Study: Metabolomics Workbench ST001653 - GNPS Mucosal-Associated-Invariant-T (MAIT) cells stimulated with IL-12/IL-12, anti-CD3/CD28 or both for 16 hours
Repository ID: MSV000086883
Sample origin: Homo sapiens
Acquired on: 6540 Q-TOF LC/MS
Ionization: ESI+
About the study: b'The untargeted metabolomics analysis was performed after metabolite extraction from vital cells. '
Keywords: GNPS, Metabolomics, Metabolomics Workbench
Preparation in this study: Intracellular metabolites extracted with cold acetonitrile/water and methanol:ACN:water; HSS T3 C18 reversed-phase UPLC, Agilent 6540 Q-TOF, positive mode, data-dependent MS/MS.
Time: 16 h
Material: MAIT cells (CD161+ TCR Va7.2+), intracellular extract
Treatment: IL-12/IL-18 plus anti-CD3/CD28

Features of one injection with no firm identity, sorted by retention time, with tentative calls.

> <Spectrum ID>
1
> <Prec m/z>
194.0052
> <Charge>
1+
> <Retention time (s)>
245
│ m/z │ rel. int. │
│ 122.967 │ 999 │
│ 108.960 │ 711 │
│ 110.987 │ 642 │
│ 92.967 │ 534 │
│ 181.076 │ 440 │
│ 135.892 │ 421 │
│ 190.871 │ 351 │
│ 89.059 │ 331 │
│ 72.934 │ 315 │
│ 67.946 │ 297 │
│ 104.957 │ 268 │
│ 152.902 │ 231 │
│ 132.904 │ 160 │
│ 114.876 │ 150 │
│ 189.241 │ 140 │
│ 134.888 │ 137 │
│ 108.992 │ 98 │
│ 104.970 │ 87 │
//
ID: Likely inorganic or metal-containing ion. Confidence 0.65.

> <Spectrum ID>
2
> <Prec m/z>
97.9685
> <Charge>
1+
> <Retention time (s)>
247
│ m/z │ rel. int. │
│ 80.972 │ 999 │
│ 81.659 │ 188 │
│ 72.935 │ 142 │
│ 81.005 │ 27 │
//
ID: Likely inorganic or metal-containing ion. This scan alone may not settle the call. Confidence 0.78.

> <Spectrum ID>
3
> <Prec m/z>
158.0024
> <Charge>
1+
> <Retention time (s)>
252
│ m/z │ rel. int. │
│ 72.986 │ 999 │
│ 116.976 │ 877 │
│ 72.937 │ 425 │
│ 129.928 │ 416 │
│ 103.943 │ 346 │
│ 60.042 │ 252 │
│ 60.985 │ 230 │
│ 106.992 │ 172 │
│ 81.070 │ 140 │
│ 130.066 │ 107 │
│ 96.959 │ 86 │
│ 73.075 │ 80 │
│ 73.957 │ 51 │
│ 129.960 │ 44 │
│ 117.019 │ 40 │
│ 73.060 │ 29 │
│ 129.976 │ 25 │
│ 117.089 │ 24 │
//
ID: Likely inorganic or metal-containing ion. Confidence 0.65.

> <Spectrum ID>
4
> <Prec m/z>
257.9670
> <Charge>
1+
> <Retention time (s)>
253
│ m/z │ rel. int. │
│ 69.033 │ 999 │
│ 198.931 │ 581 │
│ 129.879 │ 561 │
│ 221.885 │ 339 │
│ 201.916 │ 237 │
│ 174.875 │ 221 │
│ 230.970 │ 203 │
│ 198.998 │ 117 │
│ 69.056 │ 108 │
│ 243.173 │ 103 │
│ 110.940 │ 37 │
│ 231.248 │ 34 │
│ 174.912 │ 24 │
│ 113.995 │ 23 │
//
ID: Likely inorganic or metal-containing ion. Confidence 0.65.

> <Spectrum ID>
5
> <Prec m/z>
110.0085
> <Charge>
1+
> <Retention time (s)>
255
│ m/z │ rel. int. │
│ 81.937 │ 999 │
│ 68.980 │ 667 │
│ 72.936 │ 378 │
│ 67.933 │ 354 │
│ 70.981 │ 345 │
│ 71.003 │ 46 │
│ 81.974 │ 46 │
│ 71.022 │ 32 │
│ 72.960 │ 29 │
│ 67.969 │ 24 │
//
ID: Likely inorganic or metal-containing ion. This scan alone may not settle the call. Confidence 0.78.

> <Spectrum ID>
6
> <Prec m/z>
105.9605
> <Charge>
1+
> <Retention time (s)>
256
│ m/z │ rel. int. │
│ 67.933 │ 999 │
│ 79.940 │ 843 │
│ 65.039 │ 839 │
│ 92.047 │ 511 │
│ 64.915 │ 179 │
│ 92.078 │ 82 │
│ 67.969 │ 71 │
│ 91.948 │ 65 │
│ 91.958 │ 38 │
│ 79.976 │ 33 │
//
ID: Likely inorganic or metal-containing ion. Confidence 0.65.

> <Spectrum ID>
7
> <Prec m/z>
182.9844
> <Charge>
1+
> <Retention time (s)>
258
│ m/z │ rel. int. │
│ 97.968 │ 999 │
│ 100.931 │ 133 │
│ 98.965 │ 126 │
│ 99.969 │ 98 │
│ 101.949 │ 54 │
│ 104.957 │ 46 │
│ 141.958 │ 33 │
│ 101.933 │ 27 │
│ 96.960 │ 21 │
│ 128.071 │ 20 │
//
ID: Likely inorganic or metal-containing ion. Confidence 0.80.

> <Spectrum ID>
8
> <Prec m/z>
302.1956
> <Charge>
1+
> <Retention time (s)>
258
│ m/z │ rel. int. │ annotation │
│ 202.107 │ 999 │ C9H16NO4+ │
│ 162.073 │ 343 │  │
│ 84.080 │ 325 │ C5H10N+ │
│ 146.051 │ 315 │  │
│ 302.193 │ 252 │ precursor │
│ 101.021 │ 246 │  │
│ 99.044 │ 234 │ C5H7O2+ │
│ 85.065 │ 165 │ C5H9O+ │
│ 73.028 │ 142 │ C3H5O2+ │
│ 128.107 │ 136 │ C7H14NO+ │
│ 203.108 │ 117 │  │
│ 209.870 │ 115 │  │
│ 257.077 │ 107 │  │
│ 123.117 │ 97 │ C9H15+ │
│ 217.856 │ 71 │  │
│ 272.832 │ 65 │  │
│ 176.900 │ 62 │  │
│ 202.174 │ 46 │  │
//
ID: C15H28NO5+; most likely C15H27NO5 as [M+H]+. No structure assigned. Confidence 0.81.
Chance of each structure for C15H27NO5 [M+H]+: CC1(C)CC(O)CC(C)(C)N1CCOC(=O)CCC(=O)O 0.29; CC1(C)CC(O)CC(C)(C)N1CCOC(=O)CCOC=O 0.23; none of these 0.48

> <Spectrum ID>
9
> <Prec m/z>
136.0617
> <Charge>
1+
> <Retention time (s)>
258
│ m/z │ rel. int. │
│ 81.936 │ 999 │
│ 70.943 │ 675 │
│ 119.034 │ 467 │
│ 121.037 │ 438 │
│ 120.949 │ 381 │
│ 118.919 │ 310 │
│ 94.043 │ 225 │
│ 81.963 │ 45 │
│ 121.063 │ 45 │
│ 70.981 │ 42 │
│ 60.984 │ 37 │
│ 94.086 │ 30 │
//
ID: The ion is C5H6N5+. Some main peaks are unassigned, so the spectrum may be mixed.

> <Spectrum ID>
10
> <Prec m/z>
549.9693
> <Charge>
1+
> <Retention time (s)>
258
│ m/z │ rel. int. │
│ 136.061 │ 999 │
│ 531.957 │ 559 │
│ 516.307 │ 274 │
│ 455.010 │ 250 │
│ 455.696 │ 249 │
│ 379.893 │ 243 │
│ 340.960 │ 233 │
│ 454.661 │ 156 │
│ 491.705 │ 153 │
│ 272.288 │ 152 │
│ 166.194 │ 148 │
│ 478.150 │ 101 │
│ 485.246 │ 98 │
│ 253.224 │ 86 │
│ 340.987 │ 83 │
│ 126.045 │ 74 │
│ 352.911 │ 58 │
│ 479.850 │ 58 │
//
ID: Precursor loses H2O to 531.957. Ranked ion formulas (unconfirmed): C18H12BrF3N3O9+ 0.16.

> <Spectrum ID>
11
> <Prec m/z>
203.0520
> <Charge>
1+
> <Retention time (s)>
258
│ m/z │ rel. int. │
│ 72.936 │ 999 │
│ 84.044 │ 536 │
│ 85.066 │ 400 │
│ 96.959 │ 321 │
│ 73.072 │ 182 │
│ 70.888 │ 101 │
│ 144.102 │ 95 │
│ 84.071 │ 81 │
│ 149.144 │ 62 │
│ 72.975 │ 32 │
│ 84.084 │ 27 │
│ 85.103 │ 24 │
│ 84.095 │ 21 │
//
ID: Unassigned.

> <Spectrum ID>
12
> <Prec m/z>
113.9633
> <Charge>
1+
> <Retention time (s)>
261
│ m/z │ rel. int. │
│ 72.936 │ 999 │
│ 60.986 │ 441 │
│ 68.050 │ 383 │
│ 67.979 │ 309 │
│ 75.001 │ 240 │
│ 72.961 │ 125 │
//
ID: Likely inorganic or metal-containing ion. Confidence 0.80.

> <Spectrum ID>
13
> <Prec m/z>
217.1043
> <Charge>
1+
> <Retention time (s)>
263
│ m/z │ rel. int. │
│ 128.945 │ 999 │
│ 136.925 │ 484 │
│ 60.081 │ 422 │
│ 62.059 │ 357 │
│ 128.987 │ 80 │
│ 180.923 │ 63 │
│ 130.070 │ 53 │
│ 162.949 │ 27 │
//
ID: Unknown.

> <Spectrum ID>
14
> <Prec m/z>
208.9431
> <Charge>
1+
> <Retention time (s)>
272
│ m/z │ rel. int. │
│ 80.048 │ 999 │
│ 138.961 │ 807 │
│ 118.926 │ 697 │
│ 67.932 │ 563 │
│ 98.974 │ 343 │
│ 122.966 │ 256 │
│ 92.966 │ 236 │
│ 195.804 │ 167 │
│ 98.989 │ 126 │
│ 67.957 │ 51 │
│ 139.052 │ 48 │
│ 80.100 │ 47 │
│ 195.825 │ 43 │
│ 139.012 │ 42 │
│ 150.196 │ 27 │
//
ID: Likely inorganic or metal-containing ion. Confidence 0.65.

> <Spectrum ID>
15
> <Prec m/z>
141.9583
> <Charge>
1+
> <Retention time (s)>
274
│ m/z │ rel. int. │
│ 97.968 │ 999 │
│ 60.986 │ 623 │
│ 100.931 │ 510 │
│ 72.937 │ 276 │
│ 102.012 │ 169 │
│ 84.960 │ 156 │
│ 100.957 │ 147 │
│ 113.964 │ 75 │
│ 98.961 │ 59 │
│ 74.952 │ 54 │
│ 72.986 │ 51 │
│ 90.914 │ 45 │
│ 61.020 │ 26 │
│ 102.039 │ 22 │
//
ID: Likely inorganic or metal-containing ion. Confidence 0.80.

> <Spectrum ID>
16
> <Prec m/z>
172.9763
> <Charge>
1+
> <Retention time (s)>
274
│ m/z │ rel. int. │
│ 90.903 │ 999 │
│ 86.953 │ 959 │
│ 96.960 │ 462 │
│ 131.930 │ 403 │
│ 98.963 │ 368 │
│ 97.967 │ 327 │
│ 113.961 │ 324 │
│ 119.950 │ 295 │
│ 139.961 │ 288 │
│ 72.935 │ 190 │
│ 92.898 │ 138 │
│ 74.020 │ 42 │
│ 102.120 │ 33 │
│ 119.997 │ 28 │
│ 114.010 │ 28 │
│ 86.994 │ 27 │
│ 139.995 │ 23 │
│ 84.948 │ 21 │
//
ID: Likely inorganic or metal-containing ion. Confidence 0.65.

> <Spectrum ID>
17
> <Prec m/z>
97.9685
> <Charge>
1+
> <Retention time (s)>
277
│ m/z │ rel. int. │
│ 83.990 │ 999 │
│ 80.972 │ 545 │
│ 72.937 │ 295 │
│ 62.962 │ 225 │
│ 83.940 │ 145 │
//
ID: Likely inorganic or metal-containing ion. Confidence 0.65.

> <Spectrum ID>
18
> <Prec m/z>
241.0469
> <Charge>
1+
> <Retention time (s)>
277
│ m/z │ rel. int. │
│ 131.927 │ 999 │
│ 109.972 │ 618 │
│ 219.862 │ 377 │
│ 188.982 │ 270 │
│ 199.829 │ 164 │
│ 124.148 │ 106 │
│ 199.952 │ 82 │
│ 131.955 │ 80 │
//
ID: Likely inorganic or metal-containing ion. Confidence 0.65.

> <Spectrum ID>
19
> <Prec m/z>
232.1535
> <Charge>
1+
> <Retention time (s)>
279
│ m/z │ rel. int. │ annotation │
│ 85.029 │ 999 │ C4H5O2+ │
│ 198.928 │ 233 │  │
│ 150.914 │ 151 │  │
│ 88.951 │ 144 │  │
│ 128.943 │ 134 │  │
│ 176.908 │ 125 │  │
│ 216.938 │ 105 │  │
│ 143.870 │ 99 │  │
│ 99.042 │ 86 │  │
│ 116.935 │ 60 │  │
│ 132.900 │ 51 │  │
│ 85.067 │ 45 │  │
│ 166.917 │ 42 │  │
│ 84.957 │ 33 │  │
│ 214.860 │ 31 │  │
│ 174.022 │ 20 │  │
//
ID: Ion formula probably C11H22NO4+. Confidence 0.70.

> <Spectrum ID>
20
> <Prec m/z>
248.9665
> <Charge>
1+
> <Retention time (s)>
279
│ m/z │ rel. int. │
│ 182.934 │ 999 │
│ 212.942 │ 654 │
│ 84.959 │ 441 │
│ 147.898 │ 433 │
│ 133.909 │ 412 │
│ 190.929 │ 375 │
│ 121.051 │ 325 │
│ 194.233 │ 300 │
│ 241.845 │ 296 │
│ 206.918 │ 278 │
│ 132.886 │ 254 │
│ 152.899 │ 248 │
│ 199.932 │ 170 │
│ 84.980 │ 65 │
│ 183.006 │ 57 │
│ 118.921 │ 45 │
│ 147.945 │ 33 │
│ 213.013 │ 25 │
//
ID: Likely inorganic or metal-containing ion. Confidence 0.65.

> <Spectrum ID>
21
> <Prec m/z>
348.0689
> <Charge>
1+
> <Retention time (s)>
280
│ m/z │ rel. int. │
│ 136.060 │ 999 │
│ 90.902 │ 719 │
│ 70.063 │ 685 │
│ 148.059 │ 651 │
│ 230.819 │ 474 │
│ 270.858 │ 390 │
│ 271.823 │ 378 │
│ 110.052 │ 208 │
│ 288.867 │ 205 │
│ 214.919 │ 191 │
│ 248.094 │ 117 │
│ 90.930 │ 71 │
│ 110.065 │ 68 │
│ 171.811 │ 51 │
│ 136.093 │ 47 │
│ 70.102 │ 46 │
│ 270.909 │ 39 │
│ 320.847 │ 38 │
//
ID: The ion is C10H15N5O7P+. This scan alone may not settle the call. Some main peaks are unassigned, so the spectrum may be mixed.

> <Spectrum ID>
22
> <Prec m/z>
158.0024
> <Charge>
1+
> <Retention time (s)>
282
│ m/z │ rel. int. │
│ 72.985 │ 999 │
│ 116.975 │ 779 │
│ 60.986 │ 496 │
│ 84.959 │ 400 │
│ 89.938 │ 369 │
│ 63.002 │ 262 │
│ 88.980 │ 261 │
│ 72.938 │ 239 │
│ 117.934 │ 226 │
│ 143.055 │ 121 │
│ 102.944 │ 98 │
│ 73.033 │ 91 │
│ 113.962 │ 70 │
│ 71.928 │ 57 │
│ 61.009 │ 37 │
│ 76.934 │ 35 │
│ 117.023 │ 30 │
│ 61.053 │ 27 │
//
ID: Likely inorganic or metal-containing ion. Confidence 0.80.

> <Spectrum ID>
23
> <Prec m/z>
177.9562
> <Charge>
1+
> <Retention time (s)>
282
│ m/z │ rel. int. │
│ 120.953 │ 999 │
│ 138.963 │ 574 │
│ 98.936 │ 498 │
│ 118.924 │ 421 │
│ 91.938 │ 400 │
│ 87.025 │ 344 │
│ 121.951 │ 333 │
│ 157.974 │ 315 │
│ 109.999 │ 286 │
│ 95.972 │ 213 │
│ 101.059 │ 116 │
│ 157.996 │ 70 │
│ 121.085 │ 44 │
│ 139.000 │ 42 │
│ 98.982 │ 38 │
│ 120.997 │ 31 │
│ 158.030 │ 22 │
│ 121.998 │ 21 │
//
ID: Likely inorganic or metal-containing ion. Confidence 0.65.

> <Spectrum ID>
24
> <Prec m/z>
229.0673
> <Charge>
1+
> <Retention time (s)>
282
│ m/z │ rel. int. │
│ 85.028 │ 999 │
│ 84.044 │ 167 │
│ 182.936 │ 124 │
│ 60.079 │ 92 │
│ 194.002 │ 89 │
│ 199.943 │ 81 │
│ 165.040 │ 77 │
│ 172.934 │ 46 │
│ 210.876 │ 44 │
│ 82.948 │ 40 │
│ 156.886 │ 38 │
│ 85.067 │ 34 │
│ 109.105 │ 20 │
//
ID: Unknown.

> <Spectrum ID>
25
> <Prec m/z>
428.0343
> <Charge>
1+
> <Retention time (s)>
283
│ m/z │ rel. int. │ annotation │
│ 136.060 │ 999 │ C4H10NO4+ │
│ 348.064 │ 280 │  │
│ 388.889 │ 189 │  │
│ 125.153 │ 102 │  │
│ 242.192 │ 81 │  │
│ 63.912 │ 77 │  │
│ 241.948 │ 52 │  │
│ 284.799 │ 46 │  │
//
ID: Tentatively Adenosine 5'-diphosphate, Nc1ncnc2c1ncn2C1OC(COP(=O)(O)OP(=O)(O)O)C(O)C1O or a related isomer (C10H15N5O10P2, [M+H]+). Confidence 0.65.
Chance of each structure for C10H15N5O10P2 [M+H]+: Adenosine 5'-diphosphate, Nc1ncnc2c1ncn2C1OC(COP(=O)(O)OP(=O)(O)O)C(O)C1O 0.47; none of these 0.53
